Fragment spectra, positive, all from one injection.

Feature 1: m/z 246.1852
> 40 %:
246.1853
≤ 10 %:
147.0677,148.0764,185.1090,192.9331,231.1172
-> Ion formula probably C16H24NO+. Retention 675 s.

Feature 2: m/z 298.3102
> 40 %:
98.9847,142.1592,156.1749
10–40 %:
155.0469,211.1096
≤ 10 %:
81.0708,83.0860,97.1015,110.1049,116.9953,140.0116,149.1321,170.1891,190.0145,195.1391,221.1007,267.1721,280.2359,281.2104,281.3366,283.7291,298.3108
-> Likely formula C19H39NO ([M+H]+, ion C19H40NO+). Some main peaks are unassigned, so the spectrum may be mixed. Retention 613 s.

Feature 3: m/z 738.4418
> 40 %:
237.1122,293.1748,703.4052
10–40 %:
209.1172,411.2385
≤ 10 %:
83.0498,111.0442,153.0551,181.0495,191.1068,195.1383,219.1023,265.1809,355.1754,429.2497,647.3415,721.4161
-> Ranked ion formulas (unconfirmed): C39H64NO12+, score 0.84. If C39H64NO12+: main product ions: 703.4052 C39H59O11+, 411.2385 C22H35O7+, 293.1748 C17H25O4+, 237.1122 C13H17O4+, 209.1172 C12H17O3+, 191.1068 C12H15O2+, 181.0495 C9H9O4+. Neutral losses: H2O + NH3 to 703.4052. Retention 643 s.

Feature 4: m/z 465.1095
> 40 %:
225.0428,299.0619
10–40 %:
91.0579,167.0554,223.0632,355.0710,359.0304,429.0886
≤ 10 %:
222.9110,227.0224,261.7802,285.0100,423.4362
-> Likely siloxane background ion. Retention 616 s.

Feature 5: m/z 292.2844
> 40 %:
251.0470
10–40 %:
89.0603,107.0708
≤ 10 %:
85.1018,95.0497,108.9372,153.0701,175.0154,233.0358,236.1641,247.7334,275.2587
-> Ion formula C16H38NO3+; adduct and structure open. Another ion of the same compound would help confirm this. Some main peaks are unassigned, so the spectrum may be mixed. Retention 656 s.

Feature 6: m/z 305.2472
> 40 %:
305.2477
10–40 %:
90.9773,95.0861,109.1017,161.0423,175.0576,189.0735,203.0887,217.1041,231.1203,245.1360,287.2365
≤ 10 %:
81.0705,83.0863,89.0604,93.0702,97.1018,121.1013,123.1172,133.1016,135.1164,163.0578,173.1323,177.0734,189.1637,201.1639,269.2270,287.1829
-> Likely formula C20H32O2 ([M+H]+, ion C20H33O2+). Retention 642 s.

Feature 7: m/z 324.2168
> 40 %:
149.0235 [C8H5O3+]
10–40 %:
301.0595
≤ 10 %:
81.0704,83.0860,85.1019,97.1019,111.1171,134.9459,167.0345,205.0862,217.8815,223.0959,233.1008,247.1167,282.3161,307.2277
-> Likely Dipentyl phthalate, CCCCCOC(=O)c1ccccc1C(=O)OCCCCC or a close isomer (C18H26O4, [M+NH4]+). Class: Benzene and substituted derivatives. Retention 633 s.
Candidates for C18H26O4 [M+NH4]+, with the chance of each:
1-O-butyl 2-O-hexyl benzene-1,2-dicarboxylate, CCCCCCOC(=O)c1ccccc1C(=O)OCCCC, p=11%
Dipentyl phthalate, CCCCCOC(=O)c1ccccc1C(=O)OCCCCC, p=3%
other, p=86%

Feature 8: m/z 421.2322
> 40 %:
421.2329 [C18H39NaO7P+ precursor]
10–40 %:
80.9485,90.9772,146.9817 [C2H5NaO4P+],158.9646,221.0552 [C6H15NaO5P+],321.1443 [C12H27NaO6P+]
≤ 10 %:
148.9827,189.0008,203.0444 [C6H13NaO4P+],216.9230,226.9522,259.9154
-> Likely Tri(butoxyethyl)phosphate, CCCCOCCOP(=O)(OCCOCCCC)OCCOCCCC (C18H39O7P, [M+Na]+). Class: Organic phosphoric acids and derivatives. Another ion of the same compound would help confirm this. Retention 627 s.

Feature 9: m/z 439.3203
> 40 %:
353.2476 [C24H33O2+ (loss of C5H10O)],439.3209 [C29H43O3+ precursor]
10–40 %:
109.1015 [C8H13+],195.1390 [C12H19O2+],221.1333 [C17H17+]
≤ 10 %:
77.8844,85.0268,95.1330,123.9927,139.0757 [C8H11O2+],267.9368,269.0895,297.1853 [C20H25O2+],370.2377,374.8974,403.4370,411.3256 [C28H43O2+ (loss of CO)]
-> Ion formula probably C29H43O3+. Retention 671 s.

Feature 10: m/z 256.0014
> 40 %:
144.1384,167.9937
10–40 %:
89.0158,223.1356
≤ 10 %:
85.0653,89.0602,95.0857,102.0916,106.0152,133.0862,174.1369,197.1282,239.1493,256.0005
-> No annotation. Retention 638 s.

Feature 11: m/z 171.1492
> 40 %:
89.0715 [C3H9N2O+ (loss of C6H10)],171.1492 [C9H19N2O+ precursor]
10–40 %:
83.0863 [C6H11+ (loss of C3H8N2O)],143.0856
≤ 10 %:
88.9528,91.0547 [C7H7+ (loss of C2H12N2O)],93.0705 [C7H9+ (loss of C2H10N2O)],105.0697,109.1015 [C8H13+ (loss of CH6N2O)],125.0961,128.0624,128.1437,129.0701,153.1275,156.0937
-> Likely formula C9H18N2O ([M+H]+, ion C9H19N2O+). Retention 608 s.
Candidates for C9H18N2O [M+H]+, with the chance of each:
2-amino-N-cyclohexylpropanamide, CC(N)C(=O)NC1CCCCC1, p=6%
2-(methylamino)-N-(1-methylcyclopentyl)acetamide, CNCC(=O)NC1(C)CCCC1, p=4%
1-Cyclohexyl-3-ethylurea, CCNC(=O)NC1CCCCC1, p=4%
other, p=86%

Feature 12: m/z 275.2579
> 40 %:
85.1019 [C6H13+],89.0603,107.0707 [C4H11O3+]
10–40 %:
257.2267
≤ 10 %:
80.0060,82.9190,83.0867 [C6H11+],99.1173 [C7H15+],109.1015 [C8H13+],130.0867,135.0805,205.1592
-> Likely 2-(2-dodecoxyethoxy)ethanol, CCCCCCCCCCCCOCCOCCO or a close isomer (C16H34O3, [M+H]+). Class: Organooxygen compounds. Retention 656 s.
Candidates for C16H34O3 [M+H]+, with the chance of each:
2-(2-dodecoxyethoxy)ethanol, CCCCCCCCCCCCOCCOCCO, p=74%
other, p=26%

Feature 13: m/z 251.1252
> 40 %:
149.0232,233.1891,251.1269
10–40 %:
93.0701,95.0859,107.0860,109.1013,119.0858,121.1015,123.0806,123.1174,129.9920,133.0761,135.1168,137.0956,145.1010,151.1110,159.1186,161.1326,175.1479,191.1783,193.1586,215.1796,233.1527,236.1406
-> Ion formula probably C12H20NaO4+. The call may need more than this one scan. Retention 607 s.

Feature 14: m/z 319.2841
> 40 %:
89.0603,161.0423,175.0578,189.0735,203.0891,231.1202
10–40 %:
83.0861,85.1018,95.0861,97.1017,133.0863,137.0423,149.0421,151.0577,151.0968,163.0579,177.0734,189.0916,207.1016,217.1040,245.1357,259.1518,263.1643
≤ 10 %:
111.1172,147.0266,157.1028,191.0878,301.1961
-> Likely formula C18H38O4 ([M+H]+, ion C18H39O4+). Retention 655 s.

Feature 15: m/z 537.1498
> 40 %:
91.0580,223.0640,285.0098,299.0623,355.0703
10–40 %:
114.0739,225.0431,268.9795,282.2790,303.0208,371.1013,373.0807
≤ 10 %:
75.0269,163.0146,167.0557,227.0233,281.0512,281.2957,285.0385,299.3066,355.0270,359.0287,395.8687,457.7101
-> Likely siloxane background ion. Retention 672 s.

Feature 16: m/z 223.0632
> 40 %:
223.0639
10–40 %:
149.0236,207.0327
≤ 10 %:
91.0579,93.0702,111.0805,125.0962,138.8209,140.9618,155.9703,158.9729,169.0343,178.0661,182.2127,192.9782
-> Small ions: 125.0962 C8H13O+, 111.0805 C7H11O+, 93.0702 C7H9+. Retention 653 s.

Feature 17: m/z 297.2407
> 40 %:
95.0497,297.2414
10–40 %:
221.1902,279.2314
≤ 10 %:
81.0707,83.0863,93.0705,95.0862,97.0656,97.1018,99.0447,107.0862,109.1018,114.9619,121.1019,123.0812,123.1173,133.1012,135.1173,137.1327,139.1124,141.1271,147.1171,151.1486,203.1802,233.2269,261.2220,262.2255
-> Neutral losses: H2O to 279.2314. Small ions: 95.0862 C7H11+, 95.0497 C6H7O+. Retention 641 s.

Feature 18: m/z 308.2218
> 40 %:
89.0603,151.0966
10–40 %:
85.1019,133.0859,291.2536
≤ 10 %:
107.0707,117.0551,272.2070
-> Small ions: 133.0859 C6H13O3+, 117.0551 C5H9O3+, 89.0603 C4H9O2+. Retention 622 s.

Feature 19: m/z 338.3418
> 40 %:
83.0862 [C6H11+],95.0861 [C7H11+],97.1017 [C7H13+],321.3157 [C22H41O+ (loss of NH3)],338.3417 [C22H44NO+ precursor]
10–40 %:
81.0705 [C6H9+],85.1020 [C6H13+],93.0705 [C7H9+],97.0653 [C6H9O+],100.0764 [C5H10NO+],107.0862 [C8H11+],109.1017 [C8H13+],111.0809 [C7H11O+],111.1173 [C8H15+],114.0917 [C6H12NO+],121.1016 [C9H13+],123.1173 [C9H15+],128.1072 [C7H14NO+],135.1176 [C10H15+],139.1126 [C9H15O+],142.1230 [C8H16NO+],149.1328 [C11H17+],163.1482 [C12H19+],303.3048 [C22H39+ (loss of H2O + NH3)]
≤ 10 %:
79.0550 [C6H7+],86.0606 [C4H8NO+],177.1646 [C13H21+],319.1796
-> Likely formula C22H43NO ([M+H]+, ion C22H44NO+). Class: Fatty Acyls. Retention 669 s.

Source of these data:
Source given for the study: environmental samples
MS platform: Q Exactive
Material: seawater dissolved organic matter
Method: acidic mobile phase
Setting: surface seawater, pier
Title: 2D-DOM I
Tags: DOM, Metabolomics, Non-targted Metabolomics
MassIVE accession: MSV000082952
